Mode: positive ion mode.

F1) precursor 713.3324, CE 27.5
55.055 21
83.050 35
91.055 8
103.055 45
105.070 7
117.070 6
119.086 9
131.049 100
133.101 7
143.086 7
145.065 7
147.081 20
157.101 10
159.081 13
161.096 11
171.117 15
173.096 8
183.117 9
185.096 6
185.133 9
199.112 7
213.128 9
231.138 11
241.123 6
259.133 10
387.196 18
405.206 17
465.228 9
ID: Peaks explained: 131.049 C9H7O+, 103.055 C8H7+, 83.050 C5H7O+. C42H49O10+; most likely C42H48O10 as [M+H]+. No structure assigned. Likely class: Prenol lipids. (p = 0.86).

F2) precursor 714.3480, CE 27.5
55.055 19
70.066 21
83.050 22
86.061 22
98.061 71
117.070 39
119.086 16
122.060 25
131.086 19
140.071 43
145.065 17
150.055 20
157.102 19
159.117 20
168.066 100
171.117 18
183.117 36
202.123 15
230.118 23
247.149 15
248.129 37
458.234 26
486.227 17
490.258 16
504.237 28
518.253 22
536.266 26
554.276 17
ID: Fragments with one fitting formula: 168.066 C8H10NO3+, 140.071 C7H10NO2+, 98.061 C5H8NO+. Tentative formulas, best first: C38H52NO12+, score 0.37. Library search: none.

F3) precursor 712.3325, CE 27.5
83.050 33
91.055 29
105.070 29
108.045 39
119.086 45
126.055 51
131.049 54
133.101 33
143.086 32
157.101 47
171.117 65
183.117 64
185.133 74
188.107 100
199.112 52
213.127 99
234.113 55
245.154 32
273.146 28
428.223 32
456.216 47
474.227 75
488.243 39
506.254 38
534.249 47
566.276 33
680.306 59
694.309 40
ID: Precursor loses CH4O to 680.306, C6H10O4 to 566.276. Fragments with one fitting formula: 171.117 C13H15+, 157.101 C12H13+, 126.055 C6H8NO2+. Tentative formulas, best first: C38H50NO12+, score 0.47. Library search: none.

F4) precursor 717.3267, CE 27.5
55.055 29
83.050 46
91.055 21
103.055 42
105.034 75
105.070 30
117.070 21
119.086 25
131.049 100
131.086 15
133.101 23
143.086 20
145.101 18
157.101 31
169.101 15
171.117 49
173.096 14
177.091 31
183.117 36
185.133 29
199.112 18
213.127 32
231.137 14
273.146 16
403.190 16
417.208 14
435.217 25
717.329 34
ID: Tentative formulas, best first: C41H49O11+, score 0.59. Top candidate: [M+H]+ of C41H48O11. Assuming C41H49O11+: assigned ions: 131.049 C9H7O+, 105.034 C7H5O+. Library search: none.

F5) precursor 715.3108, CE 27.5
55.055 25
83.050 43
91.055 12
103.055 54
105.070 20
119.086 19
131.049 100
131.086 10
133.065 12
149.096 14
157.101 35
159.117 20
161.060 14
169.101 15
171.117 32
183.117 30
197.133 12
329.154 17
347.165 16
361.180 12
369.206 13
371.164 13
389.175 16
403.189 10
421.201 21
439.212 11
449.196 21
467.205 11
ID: Tentative formulas, best first: C41H47O11+, score 0.55. Top candidate: [M+H]+ of C41H46O11. Assuming C41H47O11+: assigned ions: 131.049 C9H7O+, 103.055 C8H7+, 83.050 C5H7O+. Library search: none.

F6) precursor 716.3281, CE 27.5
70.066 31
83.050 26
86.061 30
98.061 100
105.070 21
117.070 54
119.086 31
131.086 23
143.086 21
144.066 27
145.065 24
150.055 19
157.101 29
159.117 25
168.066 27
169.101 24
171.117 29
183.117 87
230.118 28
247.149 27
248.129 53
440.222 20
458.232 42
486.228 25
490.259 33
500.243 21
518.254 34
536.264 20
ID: Assigned ions: 183.117 C14H15+, 117.070 C9H9+. Best ion formula, uncertain: C37H50NO13+. (p = 0.60).

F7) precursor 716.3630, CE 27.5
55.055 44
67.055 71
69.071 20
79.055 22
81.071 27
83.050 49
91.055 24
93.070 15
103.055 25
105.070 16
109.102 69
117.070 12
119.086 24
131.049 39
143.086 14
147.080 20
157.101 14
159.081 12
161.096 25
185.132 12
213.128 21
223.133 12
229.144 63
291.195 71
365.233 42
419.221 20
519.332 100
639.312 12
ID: Fragments with one fitting formula: 109.102 C8H13+, 103.055 C8H7+, 83.050 C5H7O+. No formula scored well. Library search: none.

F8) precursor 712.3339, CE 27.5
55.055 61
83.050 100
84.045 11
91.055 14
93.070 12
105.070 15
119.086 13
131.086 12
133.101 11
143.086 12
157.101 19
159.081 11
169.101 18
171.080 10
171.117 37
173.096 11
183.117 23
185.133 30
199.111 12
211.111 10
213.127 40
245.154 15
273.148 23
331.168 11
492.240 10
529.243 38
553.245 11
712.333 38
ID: Peaks explained: 213.127 C15H17O+, 83.050 C5H7O+, 55.055 C4H7+. C38H50NO12+; most likely C38H46O12 as [M+NH4]+. No structure assigned. (p = 0.83).

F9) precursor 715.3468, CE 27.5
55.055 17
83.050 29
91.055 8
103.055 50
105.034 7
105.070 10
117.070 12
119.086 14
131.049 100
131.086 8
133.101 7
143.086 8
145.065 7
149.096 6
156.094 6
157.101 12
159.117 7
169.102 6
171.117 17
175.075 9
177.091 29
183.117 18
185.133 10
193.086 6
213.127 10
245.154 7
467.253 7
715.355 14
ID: Fragment formulas: 131.049 C9H7O+, 103.055 C8H7+, 83.050 C5H7O+. [M+H]+ of C42H50O10; a weak lead is CC=C(C)C(=O)OC1CC(OC(C)=O)C2(C)COC3C(OC(=O)C=Cc4ccccc4)C4(C)C5=C(C)C(c6ccoc6)CC5OC(O)CC4C1(C)C32 or something close to it. Likely class: Prenol lipids. (p = 0.52).
Structure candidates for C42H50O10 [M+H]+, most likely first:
  CC=C(C)C(=O)OC1CC(OC(C)=O)C2(C)COC3C(OC(=O)C=Cc4ccccc4)C4(C)C5=C(C)C(c6ccoc6)CC5OC(O)CC4C1(C)C32, p=0.36
  none of these, p=0.64

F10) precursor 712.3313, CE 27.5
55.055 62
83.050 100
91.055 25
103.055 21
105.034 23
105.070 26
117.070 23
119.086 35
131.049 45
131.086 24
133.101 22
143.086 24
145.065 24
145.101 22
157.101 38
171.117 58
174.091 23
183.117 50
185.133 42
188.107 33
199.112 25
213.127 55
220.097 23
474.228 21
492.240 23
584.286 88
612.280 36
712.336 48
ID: Fragments with one fitting formula: 171.117 C13H15+, 157.101 C12H13+, 83.050 C5H7O+. No formula scored well. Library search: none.

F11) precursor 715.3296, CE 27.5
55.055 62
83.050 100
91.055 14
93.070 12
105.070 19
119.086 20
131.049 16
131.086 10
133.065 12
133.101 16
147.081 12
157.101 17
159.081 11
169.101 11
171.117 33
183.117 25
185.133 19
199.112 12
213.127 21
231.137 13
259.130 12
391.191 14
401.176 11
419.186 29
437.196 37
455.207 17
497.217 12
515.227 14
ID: Fragments with one fitting formula: 171.117 C13H15+, 119.086 C9H11+, 83.050 C5H7O+. No formula scored well. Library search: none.

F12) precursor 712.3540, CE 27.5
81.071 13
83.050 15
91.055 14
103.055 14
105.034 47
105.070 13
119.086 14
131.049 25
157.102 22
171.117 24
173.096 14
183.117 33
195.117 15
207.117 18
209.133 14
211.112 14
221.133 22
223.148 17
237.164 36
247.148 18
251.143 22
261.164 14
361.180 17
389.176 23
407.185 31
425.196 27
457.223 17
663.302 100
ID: Peaks explained: 663.302 C34H47O13+, 237.164 C18H21+, 105.034 C7H5O+. Best ion formula, uncertain: C35H54NO14+. (p = 0.78).

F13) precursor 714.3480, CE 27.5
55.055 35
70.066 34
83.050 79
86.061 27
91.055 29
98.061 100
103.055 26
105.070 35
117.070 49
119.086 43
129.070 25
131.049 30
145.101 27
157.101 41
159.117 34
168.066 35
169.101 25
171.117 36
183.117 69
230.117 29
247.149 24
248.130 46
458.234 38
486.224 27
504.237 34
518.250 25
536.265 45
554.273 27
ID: Tentative formulas, best first: C38H52NO12+, score 0.76. Top candidate: [M+H]+ of C38H51NO12. Assuming C38H52NO12+: fragments: 98.061 C5H8NO+, 83.050 C5H7O+. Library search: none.

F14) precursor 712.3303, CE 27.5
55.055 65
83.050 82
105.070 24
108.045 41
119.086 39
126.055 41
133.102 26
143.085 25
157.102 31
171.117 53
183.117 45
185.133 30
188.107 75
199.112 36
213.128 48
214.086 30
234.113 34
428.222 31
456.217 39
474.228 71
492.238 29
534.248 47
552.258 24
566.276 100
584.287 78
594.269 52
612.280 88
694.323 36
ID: Precursor loses H2O to 694.323. Tentative formulas, best first: C31H55NO15P+, score 0.77; C36H51NNaO12+, score 0.13. Top candidate: [M+H]+ of C31H54NO15P. Assuming C31H55NO15P+: fragments: 612.280 C26H47NO13P+, 584.287 C25H47NO12P+, 566.276 C25H45NO11P+, 83.050 C5H7O+. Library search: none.

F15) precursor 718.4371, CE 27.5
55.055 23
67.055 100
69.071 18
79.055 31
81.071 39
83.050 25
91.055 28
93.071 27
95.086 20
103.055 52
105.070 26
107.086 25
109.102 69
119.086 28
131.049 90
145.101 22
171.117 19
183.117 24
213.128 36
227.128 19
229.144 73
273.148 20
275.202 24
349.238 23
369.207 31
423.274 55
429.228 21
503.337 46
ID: Main product ions: 131.049 C9H7O+, 67.055 C5H7+. C36H64NO13+; most likely C36H60O13 as [M+NH4]+. No structure assigned. (p = 0.73).

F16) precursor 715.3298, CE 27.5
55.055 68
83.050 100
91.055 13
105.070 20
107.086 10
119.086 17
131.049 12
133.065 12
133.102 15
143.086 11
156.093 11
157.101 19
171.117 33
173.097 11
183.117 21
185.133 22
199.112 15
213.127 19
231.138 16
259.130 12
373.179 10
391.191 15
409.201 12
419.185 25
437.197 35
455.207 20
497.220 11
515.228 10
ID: Fragments with one fitting formula: 171.117 C13H15+, 105.070 C8H9+, 83.050 C5H7O+. No formula scored well. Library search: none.

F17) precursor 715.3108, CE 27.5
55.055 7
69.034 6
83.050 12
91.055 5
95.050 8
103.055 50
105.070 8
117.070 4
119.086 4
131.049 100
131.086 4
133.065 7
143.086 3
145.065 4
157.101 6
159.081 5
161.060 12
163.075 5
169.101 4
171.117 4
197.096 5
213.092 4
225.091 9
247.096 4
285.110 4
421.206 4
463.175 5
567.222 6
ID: Fragments with one fitting formula: 105.070 C8H9+, 103.055 C8H7+, 83.050 C5H7O+. No formula scored well. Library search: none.

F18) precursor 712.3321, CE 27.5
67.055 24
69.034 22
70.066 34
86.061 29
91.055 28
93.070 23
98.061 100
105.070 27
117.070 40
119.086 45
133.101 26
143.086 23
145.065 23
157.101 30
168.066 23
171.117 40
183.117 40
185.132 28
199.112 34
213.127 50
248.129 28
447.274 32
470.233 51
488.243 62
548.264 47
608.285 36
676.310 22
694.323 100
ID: Precursor loses H2O to 694.323. Fragments: 694.323 C38H48NO11+, 470.233 C30H32NO4+, 98.061 C5H8NO+. Best ion formula, uncertain: C38H50NO12+. (p = 0.56).

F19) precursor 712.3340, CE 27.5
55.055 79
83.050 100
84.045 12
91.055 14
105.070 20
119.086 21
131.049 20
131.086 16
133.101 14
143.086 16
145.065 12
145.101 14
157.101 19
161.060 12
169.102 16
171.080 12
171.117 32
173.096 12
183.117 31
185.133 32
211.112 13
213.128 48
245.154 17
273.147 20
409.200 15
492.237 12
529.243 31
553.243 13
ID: Assigned ions: 83.050 C5H7O+, 55.055 C4H7+. C38H50NO12+; most likely C38H46O12 as [M+NH4]+. No structure assigned. (p = 0.85).

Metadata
Study organism: Melia azedarach
MS platform: Q Exactive
Data set: Reference metabolome of Melia azedarach, several tissues, redundant spectra removed
